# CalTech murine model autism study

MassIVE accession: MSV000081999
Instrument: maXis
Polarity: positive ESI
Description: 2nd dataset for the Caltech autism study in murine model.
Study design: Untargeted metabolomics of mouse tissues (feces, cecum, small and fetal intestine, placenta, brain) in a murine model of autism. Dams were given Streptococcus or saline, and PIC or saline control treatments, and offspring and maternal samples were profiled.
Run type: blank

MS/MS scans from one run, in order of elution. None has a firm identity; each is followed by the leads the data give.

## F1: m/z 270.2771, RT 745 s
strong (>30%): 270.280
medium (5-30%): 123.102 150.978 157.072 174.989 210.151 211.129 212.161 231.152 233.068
Tentative composition C17H36NO+. This scan alone may not settle the call.

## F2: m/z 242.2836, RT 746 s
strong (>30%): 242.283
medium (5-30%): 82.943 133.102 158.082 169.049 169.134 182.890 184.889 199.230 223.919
Tentative composition C16H36N+.

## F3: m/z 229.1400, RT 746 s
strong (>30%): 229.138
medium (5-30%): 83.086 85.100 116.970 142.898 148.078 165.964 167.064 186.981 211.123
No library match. No confident formula.

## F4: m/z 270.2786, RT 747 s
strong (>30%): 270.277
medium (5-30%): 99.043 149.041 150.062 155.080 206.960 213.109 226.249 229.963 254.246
Tentative composition C17H36NO+. This scan alone may not settle the call.

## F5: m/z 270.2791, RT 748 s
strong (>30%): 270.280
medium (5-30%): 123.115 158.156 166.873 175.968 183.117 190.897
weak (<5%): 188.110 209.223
Tentative composition C17H36NO+.

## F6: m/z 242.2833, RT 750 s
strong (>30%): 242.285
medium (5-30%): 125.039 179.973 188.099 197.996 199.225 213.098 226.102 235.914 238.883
Tentative composition C16H36N+.

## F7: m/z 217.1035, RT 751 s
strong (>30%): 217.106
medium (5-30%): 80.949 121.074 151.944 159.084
Likely inorganic or metal-containing ion. This scan alone may not settle the call.

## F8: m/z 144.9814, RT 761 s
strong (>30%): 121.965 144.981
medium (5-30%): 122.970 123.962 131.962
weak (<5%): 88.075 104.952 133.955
Likely inorganic or metal-containing ion.

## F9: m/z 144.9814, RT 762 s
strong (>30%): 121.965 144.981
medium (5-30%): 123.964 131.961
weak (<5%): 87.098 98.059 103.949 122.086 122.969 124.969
Likely inorganic or metal-containing ion.

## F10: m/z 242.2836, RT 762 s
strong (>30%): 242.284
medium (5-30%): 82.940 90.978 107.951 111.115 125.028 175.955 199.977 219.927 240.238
Tentative composition C16H36N+.

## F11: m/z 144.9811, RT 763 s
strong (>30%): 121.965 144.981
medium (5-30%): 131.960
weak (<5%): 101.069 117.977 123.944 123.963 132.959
Likely inorganic or metal-containing ion.

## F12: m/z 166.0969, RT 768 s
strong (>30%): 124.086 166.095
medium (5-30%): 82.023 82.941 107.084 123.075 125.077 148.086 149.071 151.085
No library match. No confident formula. Losses from the precursor: NH3 to 149.071, H2O to 148.086, C2H2O to 124.086.

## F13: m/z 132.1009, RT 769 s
strong (>30%): 86.095 [C5H12N+] 121.965 132.100 [C6H14NO2+ (precursor)]
medium (5-30%): 87.048 87.084 115.962 123.965
[M+H]+ of C6H13NO2; a weak lead is Leucine, CC(C)CC(N)C(=O)O or something close to it. Likely class: Carboxylic acids and derivatives. This scan alone may not settle the call.
Structure candidates for C6H13NO2 [M+H]+, most likely first: Leucine, CC(C)CC(N)C(=O)O, p=57%; Isoleucine, CCC(C)C(N)C(=O)O, p=5%; other, p=38%

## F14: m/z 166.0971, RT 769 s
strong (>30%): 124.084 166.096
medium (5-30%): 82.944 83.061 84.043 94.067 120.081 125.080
Tentative composition C8H12N3O+. This scan alone may not settle the call.

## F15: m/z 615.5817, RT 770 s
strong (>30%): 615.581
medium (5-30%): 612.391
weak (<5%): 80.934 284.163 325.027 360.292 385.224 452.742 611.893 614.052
Tentative composition C38H76N2NaO2+. Another ion of the same compound would help confirm this.

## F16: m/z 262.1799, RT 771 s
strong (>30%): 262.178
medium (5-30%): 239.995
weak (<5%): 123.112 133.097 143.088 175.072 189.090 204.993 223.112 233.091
Tentative composition C16H24NO2+. This scan alone may not settle the call.

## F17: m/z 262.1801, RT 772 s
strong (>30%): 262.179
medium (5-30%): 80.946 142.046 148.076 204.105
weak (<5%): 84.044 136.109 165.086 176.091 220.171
Composition C16H24NO2+; not identified further. This scan alone may not settle the call.

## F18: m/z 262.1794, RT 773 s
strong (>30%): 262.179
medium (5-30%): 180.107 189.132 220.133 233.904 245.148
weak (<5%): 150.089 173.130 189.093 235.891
Tentative composition C16H24NO2+. This scan alone may not settle the call.

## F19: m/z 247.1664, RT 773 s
strong (>30%): 124.087 [C6H10N3+] 247.165 [C12H19N6+ (precursor)]
medium (5-30%): 125.098 136.970 148.069 165.109 187.996 190.082 205.980 245.136
Tentative composition C12H19N6+.

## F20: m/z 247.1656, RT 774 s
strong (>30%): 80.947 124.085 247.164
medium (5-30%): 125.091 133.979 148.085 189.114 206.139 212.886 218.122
Tentative composition C12H19N6+. This scan alone may not settle the call. Much of the strong signal is not assigned to this ion.

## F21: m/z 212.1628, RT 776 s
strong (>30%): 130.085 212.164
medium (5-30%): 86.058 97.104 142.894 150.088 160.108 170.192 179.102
Tentative composition C12H22NO2+. This scan alone may not settle the call.

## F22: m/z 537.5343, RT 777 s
strong (>30%): 282.279 [C18H36NO+] 537.532 [C34H69N2O2+ (precursor)]
medium (5-30%): 281.294 [C18H37N2+] 283.280 299.307 [C18H39N2O+] 300.307
weak (<5%): 284.282 309.327 496.987 519.520
[M+H]+ of C34H68N2O2; a weak lead is N-[2-(hexadecanoylamino)ethyl]hexadecanamide, CCCCCCCCCCCCCCCC(=O)NCCNC(=O)CCCCCCCCCCCCCCC or something close to it. Likely class: Fatty Acyls.
Structure candidates for C34H68N2O2 [M+H]+, most likely first: N-[2-(hexadecanoylamino)ethyl]hexadecanamide, CCCCCCCCCCCCCCCC(=O)NCCNC(=O)CCCCCCCCCCCCCCC, p=48%; other, p=52%

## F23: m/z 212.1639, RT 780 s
strong (>30%): 130.087 [C6H12NO2+] 212.163 [C12H22NO2+ (precursor)]
medium (5-30%): 82.942 97.104 131.025 153.162 170.190 171.196
C12H22NO2+; most likely C12H21NO2 as [M+H]+. No structure assigned. This scan alone may not settle the call.

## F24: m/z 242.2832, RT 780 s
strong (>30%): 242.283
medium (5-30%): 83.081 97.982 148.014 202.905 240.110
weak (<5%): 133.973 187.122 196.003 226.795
Tentative composition C16H36N+.

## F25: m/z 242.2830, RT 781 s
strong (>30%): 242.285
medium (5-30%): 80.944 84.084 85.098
Tentative composition C16H36N+. This scan alone may not settle the call.

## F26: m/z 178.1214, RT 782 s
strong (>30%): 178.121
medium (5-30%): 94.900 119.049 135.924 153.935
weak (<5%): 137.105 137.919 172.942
Composition C11H16NO+; not identified further. This scan alone may not settle the call.

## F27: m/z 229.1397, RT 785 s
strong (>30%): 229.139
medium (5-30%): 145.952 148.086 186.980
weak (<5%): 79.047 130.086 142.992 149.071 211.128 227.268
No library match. No confident formula. Losses from the precursor: H2O to 211.128.

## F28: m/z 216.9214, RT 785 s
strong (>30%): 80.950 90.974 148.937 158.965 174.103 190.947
Reads as salt cluster ion (C2O2ClF3Na3+). This scan alone may not settle the call.

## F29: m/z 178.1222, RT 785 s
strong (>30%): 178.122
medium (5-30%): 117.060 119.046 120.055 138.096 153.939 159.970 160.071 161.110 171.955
Composition C11H16NO+; not identified further. This scan alone may not settle the call.

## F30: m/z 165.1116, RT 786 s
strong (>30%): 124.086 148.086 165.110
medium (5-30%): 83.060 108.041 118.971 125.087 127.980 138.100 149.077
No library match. No confident formula. Losses from the precursor: NH3 to 148.086, HCN to 138.100.
